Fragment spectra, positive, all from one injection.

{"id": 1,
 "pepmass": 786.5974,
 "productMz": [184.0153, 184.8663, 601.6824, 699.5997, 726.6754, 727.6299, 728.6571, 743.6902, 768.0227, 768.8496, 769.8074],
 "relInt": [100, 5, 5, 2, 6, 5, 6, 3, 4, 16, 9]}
Best ion formula, uncertain: C44H85NO8P+. Estimated probability 0.68. It comes off at 83.0 min.
Fragment ions: 184.0153 = C7H7NO3P+

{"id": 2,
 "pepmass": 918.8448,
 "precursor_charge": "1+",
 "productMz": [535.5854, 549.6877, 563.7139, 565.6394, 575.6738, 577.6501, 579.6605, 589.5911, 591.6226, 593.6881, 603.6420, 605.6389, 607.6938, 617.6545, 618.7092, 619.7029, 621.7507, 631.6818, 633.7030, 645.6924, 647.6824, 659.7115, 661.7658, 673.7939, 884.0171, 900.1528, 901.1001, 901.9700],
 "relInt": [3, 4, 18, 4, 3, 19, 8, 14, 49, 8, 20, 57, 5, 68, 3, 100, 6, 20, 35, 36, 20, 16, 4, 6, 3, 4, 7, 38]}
Best ion formula, uncertain: C58H112NO6+. It comes off at 72.0 min.

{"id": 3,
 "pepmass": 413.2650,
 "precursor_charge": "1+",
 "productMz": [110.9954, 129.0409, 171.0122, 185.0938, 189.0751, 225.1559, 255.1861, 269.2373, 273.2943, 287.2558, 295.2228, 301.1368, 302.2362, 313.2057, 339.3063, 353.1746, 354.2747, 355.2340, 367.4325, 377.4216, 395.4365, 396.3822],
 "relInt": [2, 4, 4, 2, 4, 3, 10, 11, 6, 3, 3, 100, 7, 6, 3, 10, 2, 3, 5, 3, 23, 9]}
Best ion formula, uncertain: C24H38NaO4+. It comes off at 84.0 min.

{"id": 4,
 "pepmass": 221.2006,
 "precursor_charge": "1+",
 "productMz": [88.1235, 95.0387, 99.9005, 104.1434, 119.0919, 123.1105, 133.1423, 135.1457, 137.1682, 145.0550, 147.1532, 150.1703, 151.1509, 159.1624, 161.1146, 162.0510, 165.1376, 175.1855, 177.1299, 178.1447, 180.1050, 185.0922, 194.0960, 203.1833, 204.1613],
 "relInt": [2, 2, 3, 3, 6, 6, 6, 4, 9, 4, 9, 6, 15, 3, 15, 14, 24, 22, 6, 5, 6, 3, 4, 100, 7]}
Losses from the precursor: C4H8 to 165.1376. Small ions: 165.1376 C10H17N2+. It comes off at 83.1 min.

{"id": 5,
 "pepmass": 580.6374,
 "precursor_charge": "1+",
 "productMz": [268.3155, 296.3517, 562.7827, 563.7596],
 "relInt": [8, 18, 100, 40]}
Best ion formula, uncertain: C39H82NO+. It comes off at 71.8 min.

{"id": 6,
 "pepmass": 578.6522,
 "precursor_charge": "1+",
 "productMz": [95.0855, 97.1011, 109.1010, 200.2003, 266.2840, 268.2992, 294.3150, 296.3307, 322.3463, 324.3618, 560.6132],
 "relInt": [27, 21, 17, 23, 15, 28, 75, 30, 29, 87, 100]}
Small ions: 109.1010 C8H13+, 97.1011 C7H13+, 95.0855 C7H11+. It comes off at 68.2 min.

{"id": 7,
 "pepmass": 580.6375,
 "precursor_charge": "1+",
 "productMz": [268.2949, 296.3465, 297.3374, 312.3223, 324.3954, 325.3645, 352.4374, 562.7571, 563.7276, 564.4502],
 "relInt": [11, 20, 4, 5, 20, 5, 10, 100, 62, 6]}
Reads as inorganic or metal-containing ion. Estimated probability 0.80. It comes off at 81.3 min.

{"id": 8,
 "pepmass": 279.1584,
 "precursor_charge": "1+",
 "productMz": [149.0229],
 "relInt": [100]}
Tentatively Dibutyl phthalate, CCCCOC(=O)c1ccccc1C(=O)OCCCC or a related isomer (C16H22O4, [M+H]+). Class: Benzene and substituted derivatives. Estimated probability 0.52. It comes off at 78.5 min.
Fragment ions: 149.0229 = C8H5O3+
Structure candidates for C16H22O4 [M+H]+, most likely first: Dibutyl phthalate, CCCCOC(=O)c1ccccc1C(=O)OCCCC 0.52; Diisobutyl phthalate, CC(C)COC(=O)c1ccccc1C(=O)OCC(C)C 0.07; MEHP, CCCCC(CC)COC(=O)c1ccccc1C(=O)O 0.05; other 0.36

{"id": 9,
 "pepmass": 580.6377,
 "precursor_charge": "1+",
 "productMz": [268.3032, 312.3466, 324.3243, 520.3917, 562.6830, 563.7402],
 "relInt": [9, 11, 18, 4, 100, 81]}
Best ion formula, uncertain: C39H82NO+. It comes off at 90.0 min.

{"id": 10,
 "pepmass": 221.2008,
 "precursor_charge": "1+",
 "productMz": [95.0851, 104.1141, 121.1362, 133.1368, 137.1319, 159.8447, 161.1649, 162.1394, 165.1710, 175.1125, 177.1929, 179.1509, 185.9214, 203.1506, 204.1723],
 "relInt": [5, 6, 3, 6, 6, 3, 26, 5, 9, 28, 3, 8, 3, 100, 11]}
Small ions: 137.1319 C10H17+, 95.0851 C7H11+. It comes off at 82.0 min.

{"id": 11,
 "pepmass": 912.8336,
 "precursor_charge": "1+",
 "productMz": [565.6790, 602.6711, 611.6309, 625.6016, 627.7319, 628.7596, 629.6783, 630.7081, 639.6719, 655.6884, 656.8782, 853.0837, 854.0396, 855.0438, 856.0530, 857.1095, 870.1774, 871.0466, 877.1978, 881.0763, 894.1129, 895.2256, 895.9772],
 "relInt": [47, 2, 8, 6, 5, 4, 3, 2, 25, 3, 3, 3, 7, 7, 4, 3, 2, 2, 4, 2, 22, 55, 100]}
Best ion formula, uncertain: C59H110NO5+. A better scan would help confirm this. Much of the strong signal is not assigned to this ion. It comes off at 72.0 min.

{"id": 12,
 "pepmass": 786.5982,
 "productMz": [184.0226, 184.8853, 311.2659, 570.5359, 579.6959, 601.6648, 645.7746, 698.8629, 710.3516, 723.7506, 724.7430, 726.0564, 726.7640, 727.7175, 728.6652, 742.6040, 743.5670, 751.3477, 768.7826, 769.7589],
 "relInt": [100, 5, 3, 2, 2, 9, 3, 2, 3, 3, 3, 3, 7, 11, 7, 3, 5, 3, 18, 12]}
Best ion formula, uncertain: C44H85NO8P+. Estimated probability 0.58. It comes off at 88.6 min.
Fragment ions: 601.6648 = C43H85+; 184.0226 = C7H6NO5+

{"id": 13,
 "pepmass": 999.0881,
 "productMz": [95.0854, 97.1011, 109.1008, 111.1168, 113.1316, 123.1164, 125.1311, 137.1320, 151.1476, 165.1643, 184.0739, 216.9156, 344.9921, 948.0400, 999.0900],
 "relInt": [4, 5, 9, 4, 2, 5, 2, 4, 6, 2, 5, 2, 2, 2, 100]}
Small ions: 165.1643 C12H21+, 151.1476 C11H19+, 137.1320 C10H17+, 123.1164 C9H15+, 113.1316 C8H17+, 111.1168 C8H15+, 109.1008 C8H13+, 97.1011 C7H13+, 95.0854 C7H11+. It comes off at 75.8 min.

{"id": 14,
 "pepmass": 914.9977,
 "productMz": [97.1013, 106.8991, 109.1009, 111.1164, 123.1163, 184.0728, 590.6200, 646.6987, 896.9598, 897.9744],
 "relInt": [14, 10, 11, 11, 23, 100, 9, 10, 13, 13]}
Losses from the precursor: NH3 to 897.9744. Small ions: 123.1163 C9H15+, 111.1164 C8H15+, 109.1009 C8H13+, 97.1013 C7H13+. It comes off at 75.3 min.

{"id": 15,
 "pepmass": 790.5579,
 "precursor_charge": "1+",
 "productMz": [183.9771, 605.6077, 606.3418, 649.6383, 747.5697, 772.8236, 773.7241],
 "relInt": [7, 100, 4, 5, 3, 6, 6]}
C42H81NO10P+; most likely C42H80NO10P as [M+H]+. No structure assigned. Class: Glycerophospholipids. A better scan would help confirm this. Estimated probability 0.87. It comes off at 88.7 min.

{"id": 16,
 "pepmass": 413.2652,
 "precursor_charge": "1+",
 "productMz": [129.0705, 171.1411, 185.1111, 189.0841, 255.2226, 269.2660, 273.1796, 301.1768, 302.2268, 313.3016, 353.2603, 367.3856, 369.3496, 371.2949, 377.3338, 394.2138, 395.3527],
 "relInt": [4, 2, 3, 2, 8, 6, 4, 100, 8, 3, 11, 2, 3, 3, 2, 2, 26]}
Best ion formula, uncertain: C24H38NaO4+. Estimated probability 0.59. It comes off at 87.3 min.
Fragment ions: 301.1768 = C17H26NaO3+

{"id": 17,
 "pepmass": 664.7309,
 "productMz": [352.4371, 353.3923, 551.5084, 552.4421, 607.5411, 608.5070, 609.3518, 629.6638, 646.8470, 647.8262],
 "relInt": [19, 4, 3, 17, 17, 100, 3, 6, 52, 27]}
Reads as inorganic or metal-containing ion. Estimated probability 0.80. It comes off at 83.9 min.

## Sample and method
Organism or sample type: Homo sapiens
Mass spectrometer: LTQ Orbitrap Velos
Preparation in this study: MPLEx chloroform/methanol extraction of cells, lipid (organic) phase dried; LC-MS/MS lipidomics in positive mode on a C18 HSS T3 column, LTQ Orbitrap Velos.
This injection: time: 48 h; treatment: mock infection (control); method: lipidomics LC-MS/MS, HSST3 column, positive mode; material: primary lung fibroblasts
Study: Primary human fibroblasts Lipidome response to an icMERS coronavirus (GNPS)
